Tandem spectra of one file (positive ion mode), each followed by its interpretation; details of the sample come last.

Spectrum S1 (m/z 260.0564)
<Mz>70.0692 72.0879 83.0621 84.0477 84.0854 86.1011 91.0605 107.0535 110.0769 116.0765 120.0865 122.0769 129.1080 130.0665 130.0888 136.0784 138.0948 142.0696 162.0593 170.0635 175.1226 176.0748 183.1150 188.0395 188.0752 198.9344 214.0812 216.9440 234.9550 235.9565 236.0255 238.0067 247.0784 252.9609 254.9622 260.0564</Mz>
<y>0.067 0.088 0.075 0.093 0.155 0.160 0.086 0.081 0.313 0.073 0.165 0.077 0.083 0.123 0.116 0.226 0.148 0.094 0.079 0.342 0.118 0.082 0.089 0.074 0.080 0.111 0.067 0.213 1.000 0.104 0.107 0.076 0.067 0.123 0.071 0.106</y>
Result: Unknown. RT 153 s.

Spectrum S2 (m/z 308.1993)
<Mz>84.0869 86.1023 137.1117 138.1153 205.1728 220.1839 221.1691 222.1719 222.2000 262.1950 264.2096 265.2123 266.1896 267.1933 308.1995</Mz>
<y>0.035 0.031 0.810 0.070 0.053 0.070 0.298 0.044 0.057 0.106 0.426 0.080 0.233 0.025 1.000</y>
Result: Best ion formula, uncertain: C16H26N3O3+. This scan alone may not settle the call. RT 145 s.

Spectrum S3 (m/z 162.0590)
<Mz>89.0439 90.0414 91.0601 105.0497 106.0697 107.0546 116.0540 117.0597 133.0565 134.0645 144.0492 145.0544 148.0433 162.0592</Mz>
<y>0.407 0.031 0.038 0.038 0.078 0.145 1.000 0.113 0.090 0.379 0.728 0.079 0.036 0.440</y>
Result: Best ion formula, uncertain: C6H12NO2S+. This scan alone may not settle the call. RT 157 s.
Annotated peaks: m/z 162.0592 C6H12NO2S+ precursor; m/z 144.0492 C6H10NOS+; m/z 134.0645 C5H12NOS+; m/z 116.0540 C5H10NS+; m/z 107.0546 C4H11OS+; m/z 106.0697 C4H12NS+; m/z 89.0439 C4H9S+

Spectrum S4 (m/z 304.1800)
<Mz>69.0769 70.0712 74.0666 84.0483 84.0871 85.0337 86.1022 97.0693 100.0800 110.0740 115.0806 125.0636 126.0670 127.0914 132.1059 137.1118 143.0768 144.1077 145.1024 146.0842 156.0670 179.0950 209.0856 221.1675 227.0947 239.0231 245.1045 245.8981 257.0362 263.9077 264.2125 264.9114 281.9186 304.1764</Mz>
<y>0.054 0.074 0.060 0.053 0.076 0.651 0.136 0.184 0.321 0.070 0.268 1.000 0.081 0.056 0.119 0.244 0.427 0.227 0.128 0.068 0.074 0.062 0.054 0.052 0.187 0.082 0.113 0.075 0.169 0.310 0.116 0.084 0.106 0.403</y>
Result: Best ion formula, uncertain: C14H26NO6+. Much of the strong signal is not assigned to this ion. RT 137 s.

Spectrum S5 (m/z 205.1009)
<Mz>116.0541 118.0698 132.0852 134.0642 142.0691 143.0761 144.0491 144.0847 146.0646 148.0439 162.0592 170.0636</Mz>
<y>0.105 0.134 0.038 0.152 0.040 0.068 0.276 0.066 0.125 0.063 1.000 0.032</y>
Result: Ranked ion formulas (unconfirmed): C8H17N2O2S+ 0.88. The first would be C8H16N2O2S as [M+H]+. If C8H17N2O2S+: assigned ions: 162.0592 C6H12NO2S+, 148.0439 C5H10NO2S+, 146.0646 C6H12NOS+, 144.0847 C7H14NS+, 144.0491 C6H10NOS+, 134.0642 C5H12NOS+, 118.0698 C5H12NS+, 116.0541 C5H10NS+. RT 154 s.

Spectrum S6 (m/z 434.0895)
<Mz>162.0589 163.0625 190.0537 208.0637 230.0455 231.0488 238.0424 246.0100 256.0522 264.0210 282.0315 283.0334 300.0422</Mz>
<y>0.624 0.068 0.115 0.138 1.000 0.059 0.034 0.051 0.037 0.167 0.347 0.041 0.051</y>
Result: Ranked ion formulas (unconfirmed): C15H20N3O10S+ 0.21. RT 159 s.

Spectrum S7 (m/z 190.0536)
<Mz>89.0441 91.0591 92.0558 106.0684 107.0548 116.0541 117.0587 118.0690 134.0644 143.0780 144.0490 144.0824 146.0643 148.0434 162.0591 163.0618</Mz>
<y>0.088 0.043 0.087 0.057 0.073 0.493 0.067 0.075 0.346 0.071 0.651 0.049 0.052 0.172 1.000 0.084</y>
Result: Likely metal adduct ion. RT 156 s.

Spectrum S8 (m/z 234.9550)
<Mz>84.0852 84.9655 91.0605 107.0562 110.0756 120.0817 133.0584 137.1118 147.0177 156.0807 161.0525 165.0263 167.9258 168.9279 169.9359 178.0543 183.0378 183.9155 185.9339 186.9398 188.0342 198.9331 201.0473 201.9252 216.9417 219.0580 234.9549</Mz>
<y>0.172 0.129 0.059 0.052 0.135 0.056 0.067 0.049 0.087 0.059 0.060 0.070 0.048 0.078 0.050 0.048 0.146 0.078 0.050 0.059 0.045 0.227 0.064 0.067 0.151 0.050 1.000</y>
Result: Likely inorganic or metal-containing ion. This scan alone may not settle the call. RT 149 s.

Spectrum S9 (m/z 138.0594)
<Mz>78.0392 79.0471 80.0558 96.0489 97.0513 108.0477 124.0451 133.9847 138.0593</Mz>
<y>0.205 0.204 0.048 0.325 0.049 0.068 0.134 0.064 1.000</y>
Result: Losses from the precursor: CH2O to 108.0477, C2H2O to 96.0489, C2H4O2 to 78.0392. RT 122 s.

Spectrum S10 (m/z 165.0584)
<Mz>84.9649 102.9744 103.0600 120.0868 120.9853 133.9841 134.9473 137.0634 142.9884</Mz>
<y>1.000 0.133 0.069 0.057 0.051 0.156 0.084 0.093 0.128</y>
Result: Likely inorganic or metal-containing ion. RT 124 s.

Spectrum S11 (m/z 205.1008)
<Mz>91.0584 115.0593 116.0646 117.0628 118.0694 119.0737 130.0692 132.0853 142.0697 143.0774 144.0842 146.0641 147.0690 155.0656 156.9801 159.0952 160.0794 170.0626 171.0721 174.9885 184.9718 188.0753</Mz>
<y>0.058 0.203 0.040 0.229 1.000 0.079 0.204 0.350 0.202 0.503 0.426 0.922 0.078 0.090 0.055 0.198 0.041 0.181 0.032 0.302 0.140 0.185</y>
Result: Ion C11H13N2O2+, likely [M+H]+ of C11H12N2O2; structure open. Much of the strong signal is not assigned to this ion. RT 119 s.

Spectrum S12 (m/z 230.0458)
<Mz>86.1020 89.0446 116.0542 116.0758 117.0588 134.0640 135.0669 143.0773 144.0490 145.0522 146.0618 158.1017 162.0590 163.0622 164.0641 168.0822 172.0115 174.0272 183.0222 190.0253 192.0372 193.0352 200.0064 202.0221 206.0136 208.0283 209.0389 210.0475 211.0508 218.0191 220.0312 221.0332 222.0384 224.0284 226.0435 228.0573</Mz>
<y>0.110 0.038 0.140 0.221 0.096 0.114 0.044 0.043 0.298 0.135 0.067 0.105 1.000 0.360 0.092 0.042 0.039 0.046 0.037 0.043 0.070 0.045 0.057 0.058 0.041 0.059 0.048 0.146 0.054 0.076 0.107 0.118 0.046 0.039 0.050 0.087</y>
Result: Ion C7H13NNaO4S+, likely [M+Na]+ of C7H13NO4S; structure open. Class: Carboxylic acids and derivatives. This ion alone may not settle the call. RT 157 s.
Annotated peaks: m/z 162.0590 C6H12NO2S+; m/z 144.0490 C6H10NOS+; m/z 134.0640 C5H12NOS+; m/z 116.0542 C5H10NS+

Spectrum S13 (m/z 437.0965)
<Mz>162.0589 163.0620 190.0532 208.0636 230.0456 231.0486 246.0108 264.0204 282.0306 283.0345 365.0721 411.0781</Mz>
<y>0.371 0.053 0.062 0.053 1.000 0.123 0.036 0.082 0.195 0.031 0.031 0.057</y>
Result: Best ion formula, uncertain: C20H18N2NaO8+. RT 160 s.

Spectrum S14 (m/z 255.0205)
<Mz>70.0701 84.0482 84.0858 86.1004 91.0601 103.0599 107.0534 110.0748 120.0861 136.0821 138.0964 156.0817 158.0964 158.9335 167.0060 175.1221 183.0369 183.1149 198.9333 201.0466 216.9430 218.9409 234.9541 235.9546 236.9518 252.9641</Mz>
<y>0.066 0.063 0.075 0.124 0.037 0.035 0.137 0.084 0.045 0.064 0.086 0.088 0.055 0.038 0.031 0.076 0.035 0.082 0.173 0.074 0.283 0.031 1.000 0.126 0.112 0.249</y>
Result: Likely inorganic or metal-containing ion. This scan alone may not settle the call. RT 145 s.

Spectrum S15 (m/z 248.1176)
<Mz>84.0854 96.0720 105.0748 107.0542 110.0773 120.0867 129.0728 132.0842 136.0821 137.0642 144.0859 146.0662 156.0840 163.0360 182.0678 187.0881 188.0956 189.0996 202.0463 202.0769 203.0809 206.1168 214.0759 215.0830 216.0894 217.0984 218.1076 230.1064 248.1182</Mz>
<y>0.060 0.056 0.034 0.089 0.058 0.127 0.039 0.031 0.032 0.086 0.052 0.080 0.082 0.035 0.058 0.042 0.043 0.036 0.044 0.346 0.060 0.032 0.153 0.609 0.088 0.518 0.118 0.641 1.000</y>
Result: Losses from the precursor: H2O to 230.1064, CH2O to 218.1076, C2H6O to 202.0769. RT 148 s.

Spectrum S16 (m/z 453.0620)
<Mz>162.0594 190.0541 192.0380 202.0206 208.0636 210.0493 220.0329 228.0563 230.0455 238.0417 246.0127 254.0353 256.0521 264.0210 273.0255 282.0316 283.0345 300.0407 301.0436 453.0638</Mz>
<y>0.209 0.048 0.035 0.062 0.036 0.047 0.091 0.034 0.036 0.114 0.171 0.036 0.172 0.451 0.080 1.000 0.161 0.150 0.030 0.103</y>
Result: Ranked ion formulas (unconfirmed): C18H17N2O10S+ 0.24. RT 160 s.

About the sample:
Organism or sample type: Mus musculus
MS platform: impact
Study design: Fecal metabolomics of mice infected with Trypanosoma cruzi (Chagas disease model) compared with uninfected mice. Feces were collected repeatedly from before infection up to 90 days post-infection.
Sample metadata: treatment: uninfected control; time: day 17 post-infection; method: LC-MS C18 positive ESI, maXis Impact; infection phase: post; health: healthy; material: feces; latitude and longitude as deposited: 32.84 N, 117.26 W; extract: 50% methanol
MassIVE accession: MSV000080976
